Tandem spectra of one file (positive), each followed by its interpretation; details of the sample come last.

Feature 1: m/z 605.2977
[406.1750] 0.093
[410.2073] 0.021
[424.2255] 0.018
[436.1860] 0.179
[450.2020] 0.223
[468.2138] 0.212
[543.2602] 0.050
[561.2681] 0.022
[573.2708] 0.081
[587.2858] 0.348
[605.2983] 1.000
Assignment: C33H41N4O7+; most likely C33H40N4O7 as [M+H]+. No structure assigned. Likely class: Tetrapyrroles and derivatives. Confidence 0.89. Elutes at 5.9 min.
Assigned peaks: 605.2983 C33H41N4O7+ precursor; 587.2858 C33H39N4O6+ (loss of H2O); 573.2708 C32H37N4O6+ (loss of CH4O); 543.2602 C31H35N4O5+ (loss of C2H6O2); 468.2138 C25H30N3O6+; 450.2020 C25H28N3O5+; 436.1860 C24H26N3O5+; 410.2073 C23H28N3O4+; 406.1750 C23H24N3O4+
Possible structures for C33H40N4O7 [M+H]+ (probability): Phycoviolobilin, CCC1=C(C)C(=CC2=NC(=Cc3[nH]c(CC4NC(=O)C(C)=C4C(C)O)c(C)c3CCC(=O)O)C(CCC(=O)O)=C2C)NC1=O 0.30; C=CC1=C(C)C(CC2NC(=Cc3[nH]c(C=C4NC(=O)C(C)C4C4CO4)c(C)c3CCC(=O)O)C(CCC(=O)O)=C2C)NC1=O 0.03; not listed 0.67

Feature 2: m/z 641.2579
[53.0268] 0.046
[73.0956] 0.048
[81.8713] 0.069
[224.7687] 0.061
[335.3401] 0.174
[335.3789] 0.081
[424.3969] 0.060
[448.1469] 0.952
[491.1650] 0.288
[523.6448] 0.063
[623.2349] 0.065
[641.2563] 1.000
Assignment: Best ion formula, uncertain: C32H42NaO12+. This scan alone may not settle the call. Elutes at 6.1 min.

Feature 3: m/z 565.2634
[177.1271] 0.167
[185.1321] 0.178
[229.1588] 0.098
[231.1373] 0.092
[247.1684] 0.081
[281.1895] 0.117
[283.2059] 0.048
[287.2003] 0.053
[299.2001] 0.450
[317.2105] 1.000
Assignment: C29H41O11+; most likely C29H40O11 as [M+H]+. No structure assigned. Likely class: Prenol lipids. Confidence 0.74. Elutes at 5.8 min.
Assigned peaks: 317.2105 C20H29O3+; 299.2001 C20H27O2+; 287.2003 C19H27O2+; 283.2059 C20H27O+; 281.1895 C20H25O+; 247.1684 C16H23O2+; 231.1373 C15H19O2+; 229.1588 C16H21O+; 185.1321 C14H17+; 177.1271 C12H17O+

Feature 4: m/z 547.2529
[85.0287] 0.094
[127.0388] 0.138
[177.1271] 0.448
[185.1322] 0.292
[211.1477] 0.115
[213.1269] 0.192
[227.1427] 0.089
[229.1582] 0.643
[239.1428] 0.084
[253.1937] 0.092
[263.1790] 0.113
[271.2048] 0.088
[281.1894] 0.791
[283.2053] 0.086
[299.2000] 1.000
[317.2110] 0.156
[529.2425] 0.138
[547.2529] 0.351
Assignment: Best ion formula, uncertain: C29H39O10+. Confidence 0.79. Elutes at 5.8 min.
Assigned peaks: 547.2529 C29H39O10+ precursor; 529.2425 C29H37O9+ (loss of H2O); 317.2110 C20H29O3+; 299.2000 C20H27O2+; 283.2053 C20H27O+; 281.1894 C20H25O+; 271.2048 C19H27O+; 263.1790 C20H23+; 239.1428 C17H19O+; 229.1582 C16H21O+; 227.1427 C16H19O+; 213.1269 C15H17O+; 211.1477 C16H19+; 185.1322 C14H17+; 177.1271 C12H17O+; 127.0388 C6H7O3+; 85.0287 C4H5O2+

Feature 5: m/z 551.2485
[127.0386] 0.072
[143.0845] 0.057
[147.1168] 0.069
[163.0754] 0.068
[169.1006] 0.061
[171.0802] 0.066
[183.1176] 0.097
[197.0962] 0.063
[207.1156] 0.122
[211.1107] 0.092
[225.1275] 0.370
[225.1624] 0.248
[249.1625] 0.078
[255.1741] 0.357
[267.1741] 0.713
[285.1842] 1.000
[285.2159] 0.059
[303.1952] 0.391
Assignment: C28H39O11+; most likely C28H38O11 as [M+H]+. No structure assigned. Confidence 0.88. Elutes at 6.1 min.
Assigned peaks: 303.1952 C19H27O3+; 285.1842 C19H25O2+; 267.1741 C19H23O+; 255.1741 C18H23O+; 225.1275 C16H17O+; 197.0962 C14H13O+; 183.1176 C14H15+; 171.0802 C12H11O+; 169.1006 C13H13+; 163.0754 C10H11O2+; 147.1168 C11H15+; 127.0386 C6H7O3+

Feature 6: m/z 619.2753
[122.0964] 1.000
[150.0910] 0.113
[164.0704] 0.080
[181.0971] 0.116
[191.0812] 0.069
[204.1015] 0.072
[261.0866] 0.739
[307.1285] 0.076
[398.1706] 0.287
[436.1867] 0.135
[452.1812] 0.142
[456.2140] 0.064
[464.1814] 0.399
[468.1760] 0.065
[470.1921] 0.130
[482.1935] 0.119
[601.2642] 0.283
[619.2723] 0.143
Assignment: C33H39N4O8+; most likely C33H38N4O8 as [M+H]+. No structure assigned. Confidence 0.77. Elutes at 5.8 min.
Assigned peaks: 619.2723 C33H39N4O8+ precursor; 601.2642 C33H37N4O7+ (loss of H2O); 482.1935 C25H28N3O7+; 470.1921 C24H28N3O7+; 468.1760 C24H26N3O7+; 464.1814 C25H26N3O6+; 456.2140 C24H30N3O6+; 452.1812 C24H26N3O6+; 436.1867 C24H26N3O5+; 398.1706 C21H24N3O5+; 307.1285 C15H19N2O5+; 261.0866 C13H13N2O4+; 204.1015 C12H14NO2+; 191.0812 C10H11N2O2+; 181.0971 C9H13N2O2+; 164.0704 C9H10NO2+; 150.0910 C9H12NO+; 122.0964 C8H12N+

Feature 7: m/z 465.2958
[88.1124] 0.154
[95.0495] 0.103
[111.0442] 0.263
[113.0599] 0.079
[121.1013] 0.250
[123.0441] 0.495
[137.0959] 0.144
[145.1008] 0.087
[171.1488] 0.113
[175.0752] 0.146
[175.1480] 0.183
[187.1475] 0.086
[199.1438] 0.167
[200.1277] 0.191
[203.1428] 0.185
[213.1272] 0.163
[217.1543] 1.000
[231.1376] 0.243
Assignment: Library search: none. Candidate ion formulas, none certain: C25H41N2O6+ (score 0.47, explains 100%). Fragments with one fitting formula: 145.1008 C11H13+, 121.1013 C9H13+, 113.0599 C6H9O2+, 111.0442 C6H7O2+, 95.0495 C6H7O+, 88.1124 C5H14N+. Elutes at 5.8 min.

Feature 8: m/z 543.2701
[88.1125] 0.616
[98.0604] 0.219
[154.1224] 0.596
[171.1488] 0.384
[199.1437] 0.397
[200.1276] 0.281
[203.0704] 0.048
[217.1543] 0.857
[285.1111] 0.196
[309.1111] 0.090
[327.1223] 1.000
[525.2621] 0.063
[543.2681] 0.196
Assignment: Best ion formula, uncertain: C29H39N2O8+. This ion alone may not settle the call. Confidence 0.82. Elutes at 6.0 min.
Assigned peaks: 543.2681 C29H39N2O8+ precursor; 525.2621 C29H37N2O7+ (loss of H2O); 327.1223 C19H19O5+; 309.1111 C19H17O4+; 285.1111 C17H17O4+; 217.1543 C10H21N2O3+; 203.0704 C12H11O3+; 200.1276 C10H18NO3+; 199.1437 C10H19N2O2+; 171.1488 C9H19N2O+; 154.1224 C9H16NO+; 98.0604 C5H8NO+; 88.1125 C5H14N+

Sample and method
Sample origin: Selaginella kraussiana
Mass spectrometer: Orbitrap Fusion
Study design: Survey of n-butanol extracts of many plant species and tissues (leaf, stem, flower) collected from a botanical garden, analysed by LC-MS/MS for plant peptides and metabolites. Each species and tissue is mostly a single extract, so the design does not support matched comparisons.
Setting: botanical garden, adult live plants
Dataset: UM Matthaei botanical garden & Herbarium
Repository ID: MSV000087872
